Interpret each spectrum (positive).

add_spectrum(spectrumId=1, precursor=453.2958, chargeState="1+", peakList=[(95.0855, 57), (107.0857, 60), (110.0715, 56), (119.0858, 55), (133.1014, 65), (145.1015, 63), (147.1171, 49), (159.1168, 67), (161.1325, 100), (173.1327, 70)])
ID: Tentative formulas, best first: C24H41N2O6+ (score 0.22, explains 96%). Small ions: 173.1327 C13H17+, 161.1325 C12H17+, 159.1168 C12H15+, 147.1171 C11H15+, 145.1015 C11H13+, 133.1014 C10H13+, 119.0858 C9H11+, 107.0857 C8H11+, 95.0855 C7H11+. Retention time: 3.7 min.

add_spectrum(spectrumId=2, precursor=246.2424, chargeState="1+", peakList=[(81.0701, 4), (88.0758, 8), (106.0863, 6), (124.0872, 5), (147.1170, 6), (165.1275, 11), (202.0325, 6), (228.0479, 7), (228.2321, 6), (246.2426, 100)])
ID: Best ion formula, uncertain: C14H32NO2+. Retention time: 3.7 min.

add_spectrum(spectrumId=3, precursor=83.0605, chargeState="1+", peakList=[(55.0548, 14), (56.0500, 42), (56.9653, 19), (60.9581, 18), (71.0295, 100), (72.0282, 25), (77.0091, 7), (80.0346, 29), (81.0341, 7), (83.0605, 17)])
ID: Ion formula C4H7N2+; adduct and structure open. A better scan would help confirm this. Some main peaks are unassigned, so the spectrum may be mixed. Retention time: 3.7 min.

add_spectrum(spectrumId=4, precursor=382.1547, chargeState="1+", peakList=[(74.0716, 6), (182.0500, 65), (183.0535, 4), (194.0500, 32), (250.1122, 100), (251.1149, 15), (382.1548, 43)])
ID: [M+H]+ of C16H23N5O4S, probably CSc1nc(NCC=C(C)C)c2ncn(C3OC(CO)C(O)C3O)c2n1. Likely class: Purine nucleosides. (p = 0.75). Retention time: 3.7 min.
Peak assignments: m/z 182.0500 C6H8N5S+; m/z 194.0500 C7H8N5S+; m/z 250.1122 C11H16N5S+ from *n1cnc2c(NCC=C(C)C)nc(SC)nc21; m/z 382.1548 C16H24N5O4S+ precursor
Candidates for C16H23N5O4S [M+H]+, with the chance of each: CSc1nc(NCC=C(C)C)c2ncn(C3OC(CO)C(O)C3O)c2n1: 0.75; none of these: 0.25

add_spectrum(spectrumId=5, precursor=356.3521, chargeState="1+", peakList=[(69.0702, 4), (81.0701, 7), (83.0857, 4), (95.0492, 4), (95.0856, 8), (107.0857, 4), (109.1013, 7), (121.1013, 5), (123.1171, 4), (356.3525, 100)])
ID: Best ion formula, uncertain: C22H46NO2+. (p = 0.54). Retention time: 3.7 min.
Peak assignments: m/z 69.0702 C5H9+; m/z 81.0701 C6H9+; m/z 83.0857 C6H11+; m/z 95.0492 C6H7O+; m/z 95.0856 C7H11+; m/z 107.0857 C8H11+; m/z 109.1013 C8H13+; m/z 123.1171 C9H15+; m/z 356.3525 C22H46NO2+ precursor

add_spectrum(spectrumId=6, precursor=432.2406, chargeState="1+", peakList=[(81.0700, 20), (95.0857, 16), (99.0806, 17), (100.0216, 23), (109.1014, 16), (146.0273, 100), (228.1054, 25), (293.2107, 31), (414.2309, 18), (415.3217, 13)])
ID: Likely formula C21H37NO6S ([M+H]+, ion C21H38NO6S+). (p = 0.74). Retention time: 3.8 min.
Peak assignments: m/z 81.0700 C6H9+; m/z 95.0857 C7H11+; m/z 99.0806 C6H11O+; m/z 100.0216 C4H6NS+; m/z 109.1014 C8H13+; m/z 146.0273 C5H8NO2S+; m/z 228.1054 C11H18NO2S+; m/z 293.2107 C18H29O3+; m/z 414.2309 C21H36NO5S+

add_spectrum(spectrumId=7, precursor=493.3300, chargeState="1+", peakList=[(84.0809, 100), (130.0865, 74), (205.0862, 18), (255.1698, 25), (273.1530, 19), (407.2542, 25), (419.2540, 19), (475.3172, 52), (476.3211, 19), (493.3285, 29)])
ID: Likely formula C27H44N2O6 ([M+H]+, ion C27H45N2O6+). (p = 0.76). Retention time: 3.8 min.
Peak assignments: m/z 84.0809 C5H10N+; m/z 130.0865 C6H12NO2+; m/z 205.0862 C12H13O3+; m/z 255.1698 C13H23N2O3+; m/z 407.2542 C22H35N2O5+; m/z 419.2540 C23H35N2O5+; m/z 475.3172 C27H43N2O5+; m/z 493.3285 C27H45N2O6+ precursor

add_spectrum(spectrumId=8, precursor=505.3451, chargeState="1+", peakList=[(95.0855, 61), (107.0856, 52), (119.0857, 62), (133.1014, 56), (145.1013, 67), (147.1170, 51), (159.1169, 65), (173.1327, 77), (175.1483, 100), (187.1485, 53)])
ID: Tentative formulas, best first: C29H49N2O3S+ (score 0.14, explains 100%); C37H45O+ (score 0.12, explains 100%); C30H50O4P+ (score 0.09, explains 100%). Small ions: 173.1327 C13H17+, 159.1169 C12H15+, 147.1170 C11H15+, 145.1013 C11H13+, 133.1014 C10H13+, 119.0857 C9H11+, 107.0856 C8H11+, 95.0855 C7H11+. Retention time: 3.8 min.

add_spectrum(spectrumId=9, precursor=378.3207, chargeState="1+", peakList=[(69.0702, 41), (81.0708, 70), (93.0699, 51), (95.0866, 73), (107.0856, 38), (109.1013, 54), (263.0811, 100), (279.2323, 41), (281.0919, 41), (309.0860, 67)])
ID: Best ion formula, uncertain: C20H44NO5+. A better scan would help confirm this. (p = 0.67). Retention time: 3.8 min.
Peak assignments: m/z 69.0702 C5H9+; m/z 81.0708 C6H9+; m/z 93.0699 C7H9+; m/z 95.0866 C7H11+; m/z 107.0856 C8H11+; m/z 109.1013 C8H13+; m/z 279.2323 C18H31O2+

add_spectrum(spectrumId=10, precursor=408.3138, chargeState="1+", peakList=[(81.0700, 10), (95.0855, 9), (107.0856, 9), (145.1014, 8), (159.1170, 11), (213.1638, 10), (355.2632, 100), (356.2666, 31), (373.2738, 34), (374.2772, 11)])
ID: [M+NH4]+ of C24H38O4; a weak lead is 7alpha-hydroxy-3-oxo-5beta-cholan-24-oate, CC(CCC(=O)O)C1CCC2C3C(O)CC4CC(=O)CCC4(C)C3CCC12C or something close to it. Likely class: Steroids and steroid derivatives. (p = 0.68). Retention time: 3.8 min.
Peak assignments: m/z 81.0700 C6H9+; m/z 95.0855 C7H11+; m/z 107.0856 C8H11+; m/z 145.1014 C11H13+; m/z 159.1170 C12H15+; m/z 213.1638 C16H21+; m/z 355.2632 C24H35O2+; m/z 373.2738 C24H37O3+
Candidates for C24H38O4 [M+NH4]+, with the chance of each: Apocholic acid, CC(CCC(=O)O)C1CCC2=C3CCC4CC(O)CCC4(C)C3CC(O)C21C: 0.30; 7alpha-hydroxy-3-oxo-5beta-cholan-24-oate, CC(CCC(=O)O)C1CCC2C3C(O)CC4CC(=O)CCC4(C)C3CCC12C: 0.12; none of these: 0.58

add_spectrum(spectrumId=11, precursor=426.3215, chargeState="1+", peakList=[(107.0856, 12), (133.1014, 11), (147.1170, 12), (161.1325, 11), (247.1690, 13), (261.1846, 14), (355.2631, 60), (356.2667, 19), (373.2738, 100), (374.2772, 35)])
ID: [M+NH4]+ of C24H40O5; probably cholic acid, CC(CCC(=O)O)C1CCC2C3C(O)CC4CC(O)CCC4(C)C3CC(O)C12C or a near isomer. Likely class: Steroids and steroid derivatives. (p = 0.89). Retention time: 3.9 min.
Peak assignments: m/z 107.0856 C8H11+; m/z 133.1014 C10H13+; m/z 147.1170 C11H15+; m/z 161.1325 C12H17+; m/z 355.2631 C24H35O2+; m/z 373.2738 C24H37O3+
Candidates for C24H40O5 [M+NH4]+, with the chance of each: cholic acid, CC(CCC(=O)O)C1CCC2C3C(O)CC4CC(O)CCC4(C)C3CC(O)C12C: 0.28; Muricholic acid, CC(CCC(=O)O)C1CCC2C3C(O)C(O)C4CC(O)CCC4(C)C3CCC12C: 0.16; 1,3,12-Trihydroxycholan-24-oic acid, CC(CCC(=O)O)C1CCC2C3CCC4CC(O)CC(O)C4(C)C3CC(O)C12C: 0.05; avicholic acid, CC(CCC(=O)O)C1C(O)CC2C3C(O)CC4CC(O)CCC4(C)C3CCC21C: 0.04; 6a,12a-Dihydroxylithocholic acid, CC(CCC(=O)O)C1CCC2C3CC(O)C4CC(O)CCC4(C)C3CC(O)C12C: 0.04; none of these: 0.43

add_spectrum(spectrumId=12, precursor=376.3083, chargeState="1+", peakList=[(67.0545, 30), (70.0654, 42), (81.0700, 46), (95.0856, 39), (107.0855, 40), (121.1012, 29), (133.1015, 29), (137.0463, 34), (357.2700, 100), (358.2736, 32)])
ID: Small ions: 133.1015 C10H13+, 107.0855 C8H11+, 95.0856 C7H11+, 81.0700 C6H9+, 70.0654 C4H8N+, 67.0545 C5H7+. Possible markers: 70.0654 (proline immonium). Retention time: 3.9 min.

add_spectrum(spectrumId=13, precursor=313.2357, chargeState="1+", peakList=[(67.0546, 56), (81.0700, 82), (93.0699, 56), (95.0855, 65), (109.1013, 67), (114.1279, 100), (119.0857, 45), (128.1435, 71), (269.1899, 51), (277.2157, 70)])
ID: Mass differences fit 2 H2O to 277.2157. Small ions: 128.1435 C8H18N+, 114.1279 C7H16N+, 109.1013 C8H13+, 95.0855 C7H11+, 93.0699 C7H9+, 81.0700 C6H9+, 67.0546 C5H7+. Retention time: 3.9 min.

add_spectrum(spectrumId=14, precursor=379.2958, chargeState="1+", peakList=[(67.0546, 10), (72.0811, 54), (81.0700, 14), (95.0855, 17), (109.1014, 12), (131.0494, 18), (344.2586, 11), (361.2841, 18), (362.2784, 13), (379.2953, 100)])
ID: Likely formula C22H38N2O3 ([M+H]+, ion C22H39N2O3+). (p = 0.79). Retention time: 3.9 min.
Peak assignments: m/z 67.0546 C5H7+; m/z 72.0811 C4H10N+; m/z 81.0700 C6H9+; m/z 95.0855 C7H11+; m/z 109.1014 C8H13+; m/z 131.0494 C9H7O+; m/z 344.2586 C22H34NO2+; m/z 361.2841 C22H37N2O2+; m/z 379.2953 C22H39N2O3+ precursor

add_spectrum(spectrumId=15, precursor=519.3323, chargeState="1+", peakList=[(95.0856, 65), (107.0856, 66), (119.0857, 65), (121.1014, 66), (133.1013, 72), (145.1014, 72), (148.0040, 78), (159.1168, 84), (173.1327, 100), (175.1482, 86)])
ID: Small ions: 173.1327 C13H17+, 159.1168 C12H15+, 145.1014 C11H13+, 133.1013 C10H13+, 119.0857 C9H11+, 107.0856 C8H11+, 95.0856 C7H11+. Retention time: 3.9 min.

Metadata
Species: Mus musculus
MS platform: Q-Exactive
Preparation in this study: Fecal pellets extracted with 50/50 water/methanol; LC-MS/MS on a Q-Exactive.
Cage: 3
Treatment: room air control
Genotype: LDLR knockout
Dose: 8 weeks
Time: collection 1
Latitude and longitude as deposited: 32.84 N, 117.26 W
Medium: high-fat diet
Extract: 50/50 water/methanol
Material: feces
Setting: On counter
Data set: Mouse Fecal Metabolites
Repository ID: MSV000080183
